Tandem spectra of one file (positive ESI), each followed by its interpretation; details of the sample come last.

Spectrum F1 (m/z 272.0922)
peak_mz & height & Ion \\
168.053 & 15 &  \\
188.058 & 20 &  \\
196.948 & 18 &  \\
199.064 & 19 &  \\
200.068 & 27 &  \\
201.075 & 23 &  \\
214.049 & 28 & C12H8NO3+ \\
215.060 & 16 &  \\
215.946 & 16 &  \\
218.902 & 15 &  \\
228.064 & 14 & C13H10NO3+ \\
229.074 & 78 &  \\
230.079 & 20 &  \\
257.066 & 237 &  \\
258.064 & 73 &  \\
260.080 & 18 &  \\
263.873 & 23 &  \\
272.090 & 999 & C15H14NO4+ precursor \\
ID: Best ion formula, uncertain: C15H14NO4+. Estimated probability 0.63. Retention time: 4.9 min.

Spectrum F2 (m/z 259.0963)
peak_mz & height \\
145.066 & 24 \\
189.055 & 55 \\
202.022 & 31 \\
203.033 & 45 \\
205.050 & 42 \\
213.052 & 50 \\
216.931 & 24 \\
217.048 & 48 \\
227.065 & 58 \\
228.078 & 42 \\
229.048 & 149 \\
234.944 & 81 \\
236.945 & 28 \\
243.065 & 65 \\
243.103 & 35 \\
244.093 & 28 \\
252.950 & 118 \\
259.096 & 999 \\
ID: Ion formula C15H15O4+; adduct and structure open. Retention time: 5.1 min.

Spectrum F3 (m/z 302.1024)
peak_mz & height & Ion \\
98.990 & 36 &  \\
198.064 & 38 &  \\
211.066 & 40 &  \\
227.059 & 43 &  \\
244.062 & 140 & C13H10NO4+ \\
257.065 & 49 &  \\
259.097 & 57 & C15H15O4+ \\
269.070 & 56 &  \\
270.033 & 50 &  \\
272.056 & 323 & C14H10NO5+ \\
277.910 & 36 &  \\
286.068 & 85 &  \\
287.079 & 377 &  \\
288.084 & 68 &  \\
290.078 & 72 &  \\
298.899 & 41 &  \\
300.284 & 36 &  \\
302.102 & 999 & C16H16NO5+ precursor \\
ID: Ion C16H16NO5+, likely [M+H]+ of C16H15NO5; structure open. Likely class: Quinolines and derivatives. Estimated probability 0.79. Retention time: 4.9 min.
Candidates for C16H15NO5 [M+H]+, with the chance of each: Citrusinine I, COc1cc(O)c2c(=O)c3cccc(O)c3n(C)c2c1OC: 24%; Citpressine I, COc1cc(O)c2c(=O)c3ccc(O)c(OC)c3n(C)c2c1: 14%; 3-hydroxy-1,5,6-trimethoxy-10H-acridin-9-one, COc1ccc2c(=O)c3c(OC)cc(O)cc3[nH]c2c1OC: 8%; 1,5-dihydroxy-2,3-dimethoxy-10-methyl-9-acridone, COc1cc2c(c(O)c1OC)c(=O)c1cccc(O)c1n2C: 5%; 3,5-dihydroxy-1,4-dimethoxy-10-methylacridin-9-one, COc1cc(O)c(OC)c2c1c(=O)c1cccc(O)c1n2C: 4%; none of these: 45%

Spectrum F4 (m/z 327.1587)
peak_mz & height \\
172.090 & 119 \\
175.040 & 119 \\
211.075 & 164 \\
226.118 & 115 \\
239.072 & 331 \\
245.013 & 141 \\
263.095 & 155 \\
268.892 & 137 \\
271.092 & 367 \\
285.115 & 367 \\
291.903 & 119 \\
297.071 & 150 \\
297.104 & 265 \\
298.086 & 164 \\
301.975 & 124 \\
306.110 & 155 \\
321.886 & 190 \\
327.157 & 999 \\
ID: Best ion formula, uncertain: C20H23O4+. Some main peaks are unassigned, so the spectrum may be mixed. Retention time: 4.8 min.

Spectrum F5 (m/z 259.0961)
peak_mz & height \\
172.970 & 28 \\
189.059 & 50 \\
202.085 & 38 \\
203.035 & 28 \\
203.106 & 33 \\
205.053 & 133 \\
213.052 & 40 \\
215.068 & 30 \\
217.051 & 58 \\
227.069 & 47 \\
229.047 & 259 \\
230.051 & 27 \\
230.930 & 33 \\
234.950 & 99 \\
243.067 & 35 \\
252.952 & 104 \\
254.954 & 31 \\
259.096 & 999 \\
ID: Ion formula C15H15O4+; adduct and structure open. Retention time: 5.1 min.

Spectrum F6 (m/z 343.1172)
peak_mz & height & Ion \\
153.017 & 49 & C7H5O4+ \\
156.037 & 43 &  \\
181.016 & 37 &  \\
210.046 & 43 &  \\
232.934 & 45 &  \\
237.222 & 33 &  \\
238.808 & 39 &  \\
242.050 & 37 &  \\
244.102 & 31 &  \\
271.034 & 43 &  \\
285.072 & 184 &  \\
287.084 & 32 &  \\
290.899 & 33 &  \\
313.068 & 612 & C17H13O6+ \\
314.077 & 60 &  \\
327.085 & 51 & C18H15O6+ \\
328.085 & 101 &  \\
343.118 & 999 & C19H19O6+ precursor \\
ID: Ion C19H19O6+, likely [M+H]+ of C19H18O6; structure open. Estimated probability 0.84. Retention time: 4.9 min.

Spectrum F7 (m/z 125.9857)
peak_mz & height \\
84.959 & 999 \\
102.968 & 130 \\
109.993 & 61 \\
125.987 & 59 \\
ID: Likely calcium adduct ion: CaC3H4NO2+. Estimated probability 0.56. Retention time: 5.2 min.

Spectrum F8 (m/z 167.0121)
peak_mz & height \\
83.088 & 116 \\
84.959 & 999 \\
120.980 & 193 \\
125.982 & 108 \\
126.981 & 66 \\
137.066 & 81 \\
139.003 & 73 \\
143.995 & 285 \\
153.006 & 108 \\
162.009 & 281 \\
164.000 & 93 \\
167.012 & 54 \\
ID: Likely inorganic or metal-containing ion. Estimated probability 0.80. Retention time: 4.8 min.

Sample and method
Sample origin: Citrus sinensis
Acquired on: maXis 4G
Preparation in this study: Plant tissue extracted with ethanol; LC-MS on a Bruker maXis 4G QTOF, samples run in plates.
Run details: material: Leaf; health: Non-Survivor; strain: Ruby Red; genotype: rootstock: 897 (Cleo x Flying Dragon Trifoliate); hlb disease rating: 3
Title: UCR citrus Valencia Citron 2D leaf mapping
